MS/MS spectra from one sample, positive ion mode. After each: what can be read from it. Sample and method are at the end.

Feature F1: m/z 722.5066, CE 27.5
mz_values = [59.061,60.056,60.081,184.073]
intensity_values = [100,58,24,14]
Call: Fragments with one fitting formula: 60.081 C3H10N+, 59.061 C2H7N2+. No formula scored well. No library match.

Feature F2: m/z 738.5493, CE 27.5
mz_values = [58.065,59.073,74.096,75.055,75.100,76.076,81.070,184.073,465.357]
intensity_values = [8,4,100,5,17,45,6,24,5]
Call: Fragments with one fitting formula: 81.070 C6H9+, 76.076 C3H10NO+, 74.096 C4H12N+, 58.065 C3H8N+. No formula scored well. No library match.

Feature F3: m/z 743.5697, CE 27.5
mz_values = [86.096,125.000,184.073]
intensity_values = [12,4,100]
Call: Formula candidates: C41H80N2O7P+, score 0.80. If right, neutral C41H79N2O7P, [M+H]+. If C41H80N2O7P+: main product ions: 125.000 C2H6O4P+, 86.096 C5H12N+. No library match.

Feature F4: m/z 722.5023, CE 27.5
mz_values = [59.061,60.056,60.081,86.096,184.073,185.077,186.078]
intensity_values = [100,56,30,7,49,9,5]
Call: Fragments with one fitting formula: 86.096 C5H12N+, 60.081 C3H10N+, 59.061 C2H7N2+. No formula scored well. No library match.

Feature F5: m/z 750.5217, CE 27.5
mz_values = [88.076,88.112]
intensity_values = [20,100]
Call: Fragments with one fitting formula: 88.112 C5H14N+, 88.076 C4H10NO+. No formula scored well. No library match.

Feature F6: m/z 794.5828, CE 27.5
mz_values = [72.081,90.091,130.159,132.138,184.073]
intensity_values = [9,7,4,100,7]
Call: Fragments with one fitting formula: 132.138 C7H18NO+, 90.091 C4H12NO+, 72.081 C4H10N+. No formula scored well. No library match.

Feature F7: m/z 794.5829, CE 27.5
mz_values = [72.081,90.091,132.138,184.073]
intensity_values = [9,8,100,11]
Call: Fragments with one fitting formula: 132.138 C7H18NO+, 90.091 C4H12NO+, 72.081 C4H10N+. No formula scored well. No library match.

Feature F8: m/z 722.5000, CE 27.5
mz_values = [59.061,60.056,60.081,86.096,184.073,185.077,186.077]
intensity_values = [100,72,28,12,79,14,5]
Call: Fragments with one fitting formula: 86.096 C5H12N+, 60.081 C3H10N+, 59.061 C2H7N2+. No formula scored well. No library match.

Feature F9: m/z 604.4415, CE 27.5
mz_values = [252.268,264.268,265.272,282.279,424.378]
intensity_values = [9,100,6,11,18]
assignment = ["C17H34N+","C18H34N+","","C18H36NO+","C26H50NO3+"]
Call: Tentatively the lipid HexCer 26:1;O3 (C32H61NO9, [M+H]+). Estimated probability 0.56.

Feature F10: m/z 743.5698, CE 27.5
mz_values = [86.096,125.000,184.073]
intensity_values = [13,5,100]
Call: Formula candidates: C41H80N2O7P+, score 0.63. If right, neutral C41H79N2O7P, [M+H]+. If C41H80N2O7P+: assigned ions: 125.000 C2H6O4P+, 86.096 C5H12N+. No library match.

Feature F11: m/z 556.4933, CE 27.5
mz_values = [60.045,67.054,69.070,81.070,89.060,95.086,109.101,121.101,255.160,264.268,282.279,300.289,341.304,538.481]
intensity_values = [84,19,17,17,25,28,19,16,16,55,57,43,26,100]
assignment = ["C2H6NO+","C5H7+","C5H9+","C6H9+","","C7H11+","C8H13+","","C14H23O4+","C18H34N+","C18H36NO+","C18H38NO2+","C21H41O3+","C33H64NO4+ loss of H2O"]
Call: Tentatively the lipid Cer 33:1;O4 (C33H65NO5, [M+H]+). Estimated probability 0.54.

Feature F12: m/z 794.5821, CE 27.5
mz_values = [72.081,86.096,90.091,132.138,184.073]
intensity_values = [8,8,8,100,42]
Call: Fragments with one fitting formula: 132.138 C7H18NO+, 90.091 C4H12NO+, 86.096 C5H12N+, 72.081 C4H10N+. No formula scored well. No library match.

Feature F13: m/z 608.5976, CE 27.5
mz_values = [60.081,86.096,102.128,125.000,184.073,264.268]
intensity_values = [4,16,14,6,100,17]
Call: Fragments with one fitting formula: 102.128 C6H16N+, 86.096 C5H12N+. No formula scored well. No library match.

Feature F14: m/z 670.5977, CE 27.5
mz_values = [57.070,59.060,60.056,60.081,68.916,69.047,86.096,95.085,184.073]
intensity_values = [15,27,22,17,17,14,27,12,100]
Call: Fragments with one fitting formula: 95.085 C7H11+, 86.096 C5H12N+, 60.081 C3H10N+, 59.060 C2H7N2+, 57.070 C4H9+. No formula scored well. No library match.

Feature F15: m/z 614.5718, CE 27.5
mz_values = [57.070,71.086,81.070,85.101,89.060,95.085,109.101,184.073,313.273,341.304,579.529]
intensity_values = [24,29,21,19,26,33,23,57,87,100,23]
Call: Fragments with one fitting formula: 109.101 C8H13+, 95.085 C7H11+, 89.060 C4H9O2+, 85.101 C6H13+, 81.070 C6H9+, 71.086 C5H11+, 57.070 C4H9+. No formula scored well. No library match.

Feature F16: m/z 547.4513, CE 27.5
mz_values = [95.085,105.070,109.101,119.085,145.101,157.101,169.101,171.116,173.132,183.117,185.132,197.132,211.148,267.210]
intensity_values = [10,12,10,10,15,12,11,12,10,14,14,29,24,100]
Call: Formula candidates: C38H59O2+, score 0.79. If C38H59O2+: fragments: 267.210 C20H27+, 211.148 C16H19+, 197.132 C15H17+, 185.132 C14H17+, 183.117 C14H15+, 173.132 C13H17+, 171.116 C13H15+, 169.101 C13H13+, 157.101 C12H13+, 145.101 C11H13+, 119.085 C9H11+, 109.101 C8H13+, 105.070 C8H9+, 95.085 C7H11+. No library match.

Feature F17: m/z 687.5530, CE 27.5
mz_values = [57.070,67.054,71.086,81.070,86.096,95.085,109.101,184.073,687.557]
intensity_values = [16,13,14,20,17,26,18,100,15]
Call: Fragments with one fitting formula: 109.101 C8H13+, 95.085 C7H11+, 86.096 C5H12N+, 81.070 C6H9+, 71.086 C5H11+, 67.054 C5H7+, 57.070 C4H9+. No formula scored well. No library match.

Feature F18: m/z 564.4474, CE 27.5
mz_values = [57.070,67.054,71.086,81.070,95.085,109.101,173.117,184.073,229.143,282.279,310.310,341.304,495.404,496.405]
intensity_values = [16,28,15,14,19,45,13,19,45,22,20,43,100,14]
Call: Fragments with one fitting formula: 173.117 C9H17O3+, 109.101 C8H13+, 95.085 C7H11+, 81.070 C6H9+, 71.086 C5H11+, 67.054 C5H7+, 57.070 C4H9+. Formula candidates: C30H62NO8+, score 0.41. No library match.

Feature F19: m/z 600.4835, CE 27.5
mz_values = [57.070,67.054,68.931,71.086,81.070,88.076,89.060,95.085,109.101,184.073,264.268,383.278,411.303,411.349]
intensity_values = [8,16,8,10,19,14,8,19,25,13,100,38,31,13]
assignment = ["C4H9+","C5H7+","","C5H11+","C6H9+","","","C7H11+","C8H13+","","C18H34N+","C22H39O5+","",""]
Call: The ion is C34H66NO7+. A better scan would help confirm this. Estimated probability 0.91.

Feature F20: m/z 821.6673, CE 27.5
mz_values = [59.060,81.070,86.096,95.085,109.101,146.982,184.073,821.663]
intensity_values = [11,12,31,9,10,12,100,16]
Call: Fragments with one fitting formula: 109.101 C8H13+, 95.085 C7H11+, 86.096 C5H12N+, 81.070 C6H9+, 59.060 C2H7N2+. No formula scored well. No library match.

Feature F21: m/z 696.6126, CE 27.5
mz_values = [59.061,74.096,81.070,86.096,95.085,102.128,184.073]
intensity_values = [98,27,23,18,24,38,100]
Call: Fragments with one fitting formula: 102.128 C6H16N+, 95.085 C7H11+, 86.096 C5H12N+, 81.070 C6H9+, 74.096 C4H12N+, 59.061 C2H7N2+. No formula scored well. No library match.

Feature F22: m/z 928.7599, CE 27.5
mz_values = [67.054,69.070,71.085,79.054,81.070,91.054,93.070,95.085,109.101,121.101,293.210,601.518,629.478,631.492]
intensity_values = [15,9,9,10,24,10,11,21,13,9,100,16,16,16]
assignment = ["C5H7+","C5H9+","C5H11+","C6H7+","C6H9+","C7H7+","C7H9+","C7H11+","C8H13+","","C18H29O3+","C39H69O4+","C39H65O6+","C39H67O6+"]
Call: Ion formula probably C57H102NO8+.

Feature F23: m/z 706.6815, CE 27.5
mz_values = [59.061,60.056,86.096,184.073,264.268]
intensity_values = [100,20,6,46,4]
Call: Fragments with one fitting formula: 86.096 C5H12N+, 59.061 C2H7N2+. No formula scored well. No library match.

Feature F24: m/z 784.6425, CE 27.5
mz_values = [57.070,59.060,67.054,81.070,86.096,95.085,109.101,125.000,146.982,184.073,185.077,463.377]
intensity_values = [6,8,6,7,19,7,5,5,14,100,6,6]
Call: Fragments with one fitting formula: 109.101 C8H13+, 95.085 C7H11+, 86.096 C5H12N+, 81.070 C6H9+, 67.054 C5H7+, 59.060 C2H7N2+, 57.070 C4H9+. No formula scored well. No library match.

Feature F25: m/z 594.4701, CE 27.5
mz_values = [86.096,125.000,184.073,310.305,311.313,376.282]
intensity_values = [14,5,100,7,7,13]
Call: Fragments with one fitting formula: 86.096 C5H12N+. Formula candidates: C33H65NNaO6+, score 0.12. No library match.

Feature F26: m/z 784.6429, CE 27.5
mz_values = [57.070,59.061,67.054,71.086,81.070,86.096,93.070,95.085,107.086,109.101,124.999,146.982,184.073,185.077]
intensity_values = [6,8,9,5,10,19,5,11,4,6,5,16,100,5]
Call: Fragments with one fitting formula: 109.101 C8H13+, 95.085 C7H11+, 93.070 C7H9+, 86.096 C5H12N+, 81.070 C6H9+, 67.054 C5H7+, 59.061 C2H7N2+, 57.070 C4H9+. No formula scored well. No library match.

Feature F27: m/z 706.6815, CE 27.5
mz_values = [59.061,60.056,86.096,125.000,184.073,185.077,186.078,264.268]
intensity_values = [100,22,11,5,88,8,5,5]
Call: Fragments with one fitting formula: 86.096 C5H12N+, 59.061 C2H7N2+. No formula scored well. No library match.

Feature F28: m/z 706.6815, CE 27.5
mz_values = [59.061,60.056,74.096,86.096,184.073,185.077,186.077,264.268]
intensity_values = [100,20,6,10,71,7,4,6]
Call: Fragments with one fitting formula: 86.096 C5H12N+, 74.096 C4H12N+, 59.061 C2H7N2+. No formula scored well. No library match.

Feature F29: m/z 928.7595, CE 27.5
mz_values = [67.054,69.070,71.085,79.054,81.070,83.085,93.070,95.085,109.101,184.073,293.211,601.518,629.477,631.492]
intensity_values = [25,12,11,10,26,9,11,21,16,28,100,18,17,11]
assignment = ["C5H7+","C5H9+","C5H11+","C6H7+","C6H9+","C6H11+","C7H9+","C7H11+","C8H13+","","C18H29O3+","C39H69O4+","C39H65O6+","C39H67O6+"]
Call: Ion formula probably C57H102NO8+.
